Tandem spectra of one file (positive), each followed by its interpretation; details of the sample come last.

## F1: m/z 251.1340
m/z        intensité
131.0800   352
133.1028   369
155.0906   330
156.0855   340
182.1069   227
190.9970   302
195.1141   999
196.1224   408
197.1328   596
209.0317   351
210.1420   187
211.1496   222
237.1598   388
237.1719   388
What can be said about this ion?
Formula: undetermined. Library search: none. RT = 403 s

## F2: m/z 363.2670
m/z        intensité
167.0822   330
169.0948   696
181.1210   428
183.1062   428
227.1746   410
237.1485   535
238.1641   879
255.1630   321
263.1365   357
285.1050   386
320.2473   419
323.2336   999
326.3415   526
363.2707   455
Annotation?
Formula: undetermined. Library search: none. RT = 407 s

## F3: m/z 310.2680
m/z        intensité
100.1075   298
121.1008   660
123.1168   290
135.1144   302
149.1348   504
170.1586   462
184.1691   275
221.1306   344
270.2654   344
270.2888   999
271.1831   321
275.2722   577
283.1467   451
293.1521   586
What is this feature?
Formula: undetermined. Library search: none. RT = 391 s

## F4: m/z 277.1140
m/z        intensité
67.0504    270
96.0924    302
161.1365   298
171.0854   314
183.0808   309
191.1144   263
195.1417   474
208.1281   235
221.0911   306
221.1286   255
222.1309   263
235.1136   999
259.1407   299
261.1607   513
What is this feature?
Mass differences fit C3H2O3 to 191.1144. Formula: undetermined. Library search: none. RT = 402 s

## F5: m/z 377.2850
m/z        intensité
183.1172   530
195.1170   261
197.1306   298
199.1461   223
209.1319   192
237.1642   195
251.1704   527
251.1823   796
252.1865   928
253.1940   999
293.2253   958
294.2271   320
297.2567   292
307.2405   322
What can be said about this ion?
Formula: undetermined. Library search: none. RT = 394 s

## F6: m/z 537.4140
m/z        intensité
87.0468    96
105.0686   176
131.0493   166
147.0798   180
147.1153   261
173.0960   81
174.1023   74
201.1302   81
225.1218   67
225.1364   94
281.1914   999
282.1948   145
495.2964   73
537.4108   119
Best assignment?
Small ions: 174.1023 C10H12N3+. Formula: undetermined. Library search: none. RT = 393 s

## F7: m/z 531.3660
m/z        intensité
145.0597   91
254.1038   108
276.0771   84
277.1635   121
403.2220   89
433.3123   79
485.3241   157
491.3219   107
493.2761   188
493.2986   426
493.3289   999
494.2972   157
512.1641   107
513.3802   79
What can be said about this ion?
Tentative composition C30H52NaO6+. RT = 392 s

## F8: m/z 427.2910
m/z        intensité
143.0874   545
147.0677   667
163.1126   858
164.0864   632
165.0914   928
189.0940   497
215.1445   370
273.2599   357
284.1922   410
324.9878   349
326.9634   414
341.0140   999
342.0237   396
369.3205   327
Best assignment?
Small ions: 163.1126 C11H15O+. Formula: undetermined. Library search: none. RT = 396 s

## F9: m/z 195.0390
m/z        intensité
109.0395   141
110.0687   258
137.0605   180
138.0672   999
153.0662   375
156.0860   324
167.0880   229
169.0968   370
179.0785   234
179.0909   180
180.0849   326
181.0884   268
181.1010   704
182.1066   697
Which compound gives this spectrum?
Mass differences fit C3H2O3 to 109.0395. Small ions: 109.0395 C5H5N2O+. Formula: undetermined. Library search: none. RT = 401 s

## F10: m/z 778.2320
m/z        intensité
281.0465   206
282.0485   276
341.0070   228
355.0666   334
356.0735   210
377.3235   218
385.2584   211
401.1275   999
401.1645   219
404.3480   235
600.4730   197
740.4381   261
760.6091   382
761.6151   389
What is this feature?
Likely siloxane background ion. A better scan would help confirm this. Confidence 0.93. RT = 399 s

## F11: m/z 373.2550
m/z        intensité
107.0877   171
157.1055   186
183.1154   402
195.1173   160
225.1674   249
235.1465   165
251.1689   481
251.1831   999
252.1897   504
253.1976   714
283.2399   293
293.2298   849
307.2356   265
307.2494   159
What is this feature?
Formula: undetermined. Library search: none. RT = 390 s

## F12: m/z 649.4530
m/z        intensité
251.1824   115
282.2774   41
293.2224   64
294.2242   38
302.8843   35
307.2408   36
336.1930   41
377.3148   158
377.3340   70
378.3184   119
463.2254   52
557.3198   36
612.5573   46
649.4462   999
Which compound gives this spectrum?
Formula: undetermined. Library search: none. RT = 403 s

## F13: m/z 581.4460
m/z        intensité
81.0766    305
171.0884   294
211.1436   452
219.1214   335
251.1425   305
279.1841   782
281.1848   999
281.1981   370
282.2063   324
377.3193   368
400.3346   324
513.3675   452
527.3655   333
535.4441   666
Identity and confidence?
Formula: undetermined. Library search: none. RT = 391 s

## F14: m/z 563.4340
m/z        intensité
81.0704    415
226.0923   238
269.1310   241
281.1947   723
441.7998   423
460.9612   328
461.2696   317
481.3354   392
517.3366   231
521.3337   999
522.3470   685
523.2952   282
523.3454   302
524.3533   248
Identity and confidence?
Small ions: 81.0704 C6H9+. Formula: undetermined. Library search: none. RT = 397 s

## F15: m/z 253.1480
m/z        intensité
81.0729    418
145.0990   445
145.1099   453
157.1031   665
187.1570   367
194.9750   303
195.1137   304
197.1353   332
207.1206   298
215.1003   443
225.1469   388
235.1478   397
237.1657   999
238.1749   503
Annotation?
Formula: undetermined. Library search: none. RT = 404 s

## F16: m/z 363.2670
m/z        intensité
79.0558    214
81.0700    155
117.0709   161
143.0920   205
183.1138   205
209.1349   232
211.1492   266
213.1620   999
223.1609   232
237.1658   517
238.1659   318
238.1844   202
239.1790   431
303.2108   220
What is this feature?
Small ions: 117.0709 C9H9+, 81.0700 C6H9+. Formula: undetermined. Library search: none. RT = 406 s

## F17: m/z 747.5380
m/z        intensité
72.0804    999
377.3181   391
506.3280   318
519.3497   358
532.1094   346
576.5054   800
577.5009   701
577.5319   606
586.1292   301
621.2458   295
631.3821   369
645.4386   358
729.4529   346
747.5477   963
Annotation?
Small ions: 72.0804 C4H10N+. Formula: undetermined. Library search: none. RT = 407 s

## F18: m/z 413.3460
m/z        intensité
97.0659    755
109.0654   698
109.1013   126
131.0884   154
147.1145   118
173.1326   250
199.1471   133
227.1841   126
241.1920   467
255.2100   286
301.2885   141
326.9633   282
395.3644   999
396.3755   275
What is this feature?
Small ions: 173.1326 C13H17+, 109.1013 C8H13+, 109.0654 C7H9O+. Formula: undetermined. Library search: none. RT = 409 s

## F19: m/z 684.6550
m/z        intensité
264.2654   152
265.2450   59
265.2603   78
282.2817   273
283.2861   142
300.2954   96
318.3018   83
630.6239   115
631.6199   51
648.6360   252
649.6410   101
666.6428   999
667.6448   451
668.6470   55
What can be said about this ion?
Ion formula C42H86NO5+; adduct and structure open. A better scan would help confirm this. RT = 389 s

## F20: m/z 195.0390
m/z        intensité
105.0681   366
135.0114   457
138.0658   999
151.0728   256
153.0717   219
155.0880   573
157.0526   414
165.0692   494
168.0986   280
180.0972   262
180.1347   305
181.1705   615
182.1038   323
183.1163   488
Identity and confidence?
Formula: undetermined. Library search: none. RT = 398 s

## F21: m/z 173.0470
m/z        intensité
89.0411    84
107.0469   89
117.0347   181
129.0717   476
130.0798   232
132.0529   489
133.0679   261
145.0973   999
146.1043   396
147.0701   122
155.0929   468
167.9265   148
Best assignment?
Formula: undetermined. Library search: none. RT = 390 s

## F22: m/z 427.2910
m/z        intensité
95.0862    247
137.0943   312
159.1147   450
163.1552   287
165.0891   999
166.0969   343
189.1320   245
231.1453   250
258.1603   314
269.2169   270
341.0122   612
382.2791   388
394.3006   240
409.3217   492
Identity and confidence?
Small ions: 163.1552 C6H19N4O+, 95.0862 C7H11+. Formula: undetermined. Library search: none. RT = 397 s

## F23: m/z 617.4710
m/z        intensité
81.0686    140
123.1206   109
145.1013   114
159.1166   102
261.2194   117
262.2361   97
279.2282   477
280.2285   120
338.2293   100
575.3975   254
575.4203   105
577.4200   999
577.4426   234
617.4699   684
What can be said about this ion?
Small ions: 159.1166 C12H15+, 145.1013 C11H13+. Formula: undetermined. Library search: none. RT = 398 s

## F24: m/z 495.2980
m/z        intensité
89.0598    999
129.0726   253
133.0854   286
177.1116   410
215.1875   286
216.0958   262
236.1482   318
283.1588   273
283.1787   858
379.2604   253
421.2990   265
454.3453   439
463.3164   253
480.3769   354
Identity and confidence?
Mass differences fit C2H2O3 to 421.2990. Small ions: 89.0598 C4H9O2+. Formula: undetermined. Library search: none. RT = 396 s

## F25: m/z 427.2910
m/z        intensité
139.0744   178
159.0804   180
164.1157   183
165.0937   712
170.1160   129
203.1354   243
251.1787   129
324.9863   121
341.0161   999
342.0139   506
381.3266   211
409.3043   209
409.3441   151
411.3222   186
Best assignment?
Formula: undetermined. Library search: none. RT = 395 s

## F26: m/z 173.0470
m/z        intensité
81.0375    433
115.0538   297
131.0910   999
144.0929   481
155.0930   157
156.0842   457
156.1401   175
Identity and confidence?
Small ions: 115.0538 C9H7+. Formula: undetermined. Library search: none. RT = 391 s

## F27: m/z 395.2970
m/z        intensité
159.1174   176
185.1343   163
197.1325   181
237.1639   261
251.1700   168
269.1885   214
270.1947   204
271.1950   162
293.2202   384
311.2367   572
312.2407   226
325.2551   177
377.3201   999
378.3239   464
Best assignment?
Small ions: 159.1174 C12H15+. Formula: undetermined. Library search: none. RT = 402 s

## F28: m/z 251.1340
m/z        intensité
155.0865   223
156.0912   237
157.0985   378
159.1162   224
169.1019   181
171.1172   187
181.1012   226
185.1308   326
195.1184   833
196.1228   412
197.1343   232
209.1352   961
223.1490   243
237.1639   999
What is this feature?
Formula: undetermined. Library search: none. RT = 401 s

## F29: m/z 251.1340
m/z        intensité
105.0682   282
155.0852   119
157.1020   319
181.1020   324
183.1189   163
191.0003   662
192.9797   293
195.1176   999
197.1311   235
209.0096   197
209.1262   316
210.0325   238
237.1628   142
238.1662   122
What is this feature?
Formula: undetermined. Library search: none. RT = 404 s

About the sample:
Instrument: Xevo TQ MS
Sample metadata: run type: pooled QC
Data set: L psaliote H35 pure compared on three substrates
